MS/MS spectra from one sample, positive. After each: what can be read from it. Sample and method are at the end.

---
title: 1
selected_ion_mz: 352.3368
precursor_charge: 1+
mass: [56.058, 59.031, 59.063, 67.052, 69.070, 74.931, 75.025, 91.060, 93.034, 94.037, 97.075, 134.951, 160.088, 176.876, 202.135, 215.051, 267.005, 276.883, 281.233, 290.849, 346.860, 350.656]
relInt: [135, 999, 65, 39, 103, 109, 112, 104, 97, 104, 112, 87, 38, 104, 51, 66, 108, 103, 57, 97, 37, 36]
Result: By mass alone: 97.075 C5H9N2+, 69.070 C5H9+. RT = 3.6 min

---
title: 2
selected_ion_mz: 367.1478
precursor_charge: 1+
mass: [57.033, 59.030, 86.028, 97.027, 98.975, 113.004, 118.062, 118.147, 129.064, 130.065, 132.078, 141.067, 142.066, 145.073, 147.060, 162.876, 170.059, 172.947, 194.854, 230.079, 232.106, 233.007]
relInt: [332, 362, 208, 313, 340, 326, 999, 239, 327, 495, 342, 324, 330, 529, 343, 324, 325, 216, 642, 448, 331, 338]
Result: Tentative composition C17H23N2O7+. A better scan would help confirm this. RT = 3.8 min

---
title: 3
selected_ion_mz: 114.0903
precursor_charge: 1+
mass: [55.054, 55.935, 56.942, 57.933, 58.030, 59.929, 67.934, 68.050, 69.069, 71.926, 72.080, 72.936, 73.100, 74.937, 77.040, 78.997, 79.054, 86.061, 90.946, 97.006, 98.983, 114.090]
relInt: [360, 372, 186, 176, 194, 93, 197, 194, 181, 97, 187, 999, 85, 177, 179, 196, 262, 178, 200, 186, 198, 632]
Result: Composition C6H12NO+; not identified further. A better scan would help confirm this. Much of the strong signal is not assigned to this ion. RT = 3.6 min

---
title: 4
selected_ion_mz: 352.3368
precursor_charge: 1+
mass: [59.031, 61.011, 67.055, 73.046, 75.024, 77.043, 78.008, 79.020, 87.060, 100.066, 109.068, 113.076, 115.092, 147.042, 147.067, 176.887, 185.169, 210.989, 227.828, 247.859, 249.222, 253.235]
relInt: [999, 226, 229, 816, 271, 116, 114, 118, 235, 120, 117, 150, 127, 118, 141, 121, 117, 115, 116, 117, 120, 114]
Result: By mass alone: 67.055 C5H7+. RT = 3.4 min

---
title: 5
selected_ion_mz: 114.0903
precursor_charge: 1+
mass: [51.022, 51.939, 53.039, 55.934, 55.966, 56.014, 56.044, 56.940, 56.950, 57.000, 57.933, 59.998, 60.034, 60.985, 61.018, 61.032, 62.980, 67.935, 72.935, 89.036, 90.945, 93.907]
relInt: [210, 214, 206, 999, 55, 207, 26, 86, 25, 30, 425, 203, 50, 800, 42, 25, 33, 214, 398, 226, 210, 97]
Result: Tentative composition C6H12NO+. Much of the strong signal is not assigned to this ion. RT = 3.8 min

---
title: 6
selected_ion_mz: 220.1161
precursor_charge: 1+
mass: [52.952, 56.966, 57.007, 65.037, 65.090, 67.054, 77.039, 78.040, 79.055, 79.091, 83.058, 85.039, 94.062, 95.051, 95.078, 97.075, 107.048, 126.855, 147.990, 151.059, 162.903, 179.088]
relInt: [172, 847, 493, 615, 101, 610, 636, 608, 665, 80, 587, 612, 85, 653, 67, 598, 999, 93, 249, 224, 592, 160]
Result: Tentative composition C9H18NO5+. Much of the strong signal is not assigned to this ion. RT = 3.4 min

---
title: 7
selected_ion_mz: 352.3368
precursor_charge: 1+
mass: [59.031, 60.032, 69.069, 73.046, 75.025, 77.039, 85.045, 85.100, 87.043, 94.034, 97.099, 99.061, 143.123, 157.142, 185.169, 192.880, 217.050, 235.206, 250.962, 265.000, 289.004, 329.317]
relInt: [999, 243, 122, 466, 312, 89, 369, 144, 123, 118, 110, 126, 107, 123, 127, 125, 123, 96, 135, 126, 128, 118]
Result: By mass alone: 97.099 C7H13+, 87.043 C4H7O2+, 85.100 C6H13+, 69.069 C5H9+. RT = 3.6 min

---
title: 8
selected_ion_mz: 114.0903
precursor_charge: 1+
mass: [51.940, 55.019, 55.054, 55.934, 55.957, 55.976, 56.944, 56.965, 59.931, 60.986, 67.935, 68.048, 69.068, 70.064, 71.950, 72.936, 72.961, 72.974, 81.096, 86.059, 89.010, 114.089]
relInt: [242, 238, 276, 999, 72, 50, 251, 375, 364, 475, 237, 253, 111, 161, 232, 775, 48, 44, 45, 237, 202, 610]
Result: Tentative composition C6H12NO+. A better scan would help confirm this. Much of the strong signal is not assigned to this ion. RT = 3.5 min

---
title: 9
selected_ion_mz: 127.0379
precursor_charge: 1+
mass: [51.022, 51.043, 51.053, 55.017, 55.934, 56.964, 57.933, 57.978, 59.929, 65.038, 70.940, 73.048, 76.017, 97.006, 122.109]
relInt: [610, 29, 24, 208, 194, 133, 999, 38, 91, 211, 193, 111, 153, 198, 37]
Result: Composition C6H7O3+; not identified further. Much of the strong signal is not assigned to this ion. RT = 3.7 min

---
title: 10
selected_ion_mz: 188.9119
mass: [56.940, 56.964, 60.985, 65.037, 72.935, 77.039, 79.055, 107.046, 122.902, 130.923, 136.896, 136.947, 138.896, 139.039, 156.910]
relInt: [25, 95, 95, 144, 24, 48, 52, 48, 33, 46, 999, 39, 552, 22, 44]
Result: Likely inorganic or metal-containing ion. RT = 3.5 min

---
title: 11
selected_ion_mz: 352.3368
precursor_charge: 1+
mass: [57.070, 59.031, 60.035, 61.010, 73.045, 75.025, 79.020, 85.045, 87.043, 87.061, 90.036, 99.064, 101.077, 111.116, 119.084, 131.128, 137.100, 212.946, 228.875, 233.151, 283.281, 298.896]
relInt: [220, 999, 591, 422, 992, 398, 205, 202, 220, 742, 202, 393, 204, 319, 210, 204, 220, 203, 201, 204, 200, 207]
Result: By mass alone: 131.128 C5H15N4+, 119.084 C9H11+, 111.116 C8H15+, 87.043 C4H7O2+, 57.070 C4H9+. RT = 3.5 min

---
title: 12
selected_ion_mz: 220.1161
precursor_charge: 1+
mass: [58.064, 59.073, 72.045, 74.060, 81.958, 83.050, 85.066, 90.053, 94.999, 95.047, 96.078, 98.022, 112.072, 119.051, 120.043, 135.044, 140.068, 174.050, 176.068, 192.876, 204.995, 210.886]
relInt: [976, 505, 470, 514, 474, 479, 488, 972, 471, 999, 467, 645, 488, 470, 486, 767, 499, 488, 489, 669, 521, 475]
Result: Tentative composition C9H18NO5+. A better scan would help confirm this. RT = 3.4 min

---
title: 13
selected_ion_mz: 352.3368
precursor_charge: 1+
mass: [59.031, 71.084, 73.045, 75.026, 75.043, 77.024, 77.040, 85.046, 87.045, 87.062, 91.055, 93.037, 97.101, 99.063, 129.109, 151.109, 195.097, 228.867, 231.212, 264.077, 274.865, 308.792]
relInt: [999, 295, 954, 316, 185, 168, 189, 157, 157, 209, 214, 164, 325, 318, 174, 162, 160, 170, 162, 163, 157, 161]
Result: By mass alone: 97.101 C7H13+, 77.024 C2H5O3+, 75.043 C3H7O2+. RT = 3.7 min

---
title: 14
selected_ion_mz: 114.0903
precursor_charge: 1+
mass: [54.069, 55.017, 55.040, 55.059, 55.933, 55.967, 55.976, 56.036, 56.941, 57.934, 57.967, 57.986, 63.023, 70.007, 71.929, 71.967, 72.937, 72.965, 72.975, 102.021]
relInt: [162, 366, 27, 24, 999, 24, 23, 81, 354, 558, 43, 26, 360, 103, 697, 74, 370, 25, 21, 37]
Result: Likely inorganic or metal-containing ion. RT = 3.6 min

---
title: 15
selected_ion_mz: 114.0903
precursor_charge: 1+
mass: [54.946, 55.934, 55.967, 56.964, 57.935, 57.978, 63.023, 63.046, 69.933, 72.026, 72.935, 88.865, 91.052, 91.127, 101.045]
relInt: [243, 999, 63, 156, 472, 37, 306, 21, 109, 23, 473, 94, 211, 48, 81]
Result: Tentative composition C6H12NO+. A better scan would help confirm this. Much of the strong signal is not assigned to this ion. RT = 3.5 min

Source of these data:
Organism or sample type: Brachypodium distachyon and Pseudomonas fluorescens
Mass spectrometer: 6520 Quadrupole Time-of-Flight LC/MS
Strain: Bd21 and SBW25
Material: plant growth solution
Project: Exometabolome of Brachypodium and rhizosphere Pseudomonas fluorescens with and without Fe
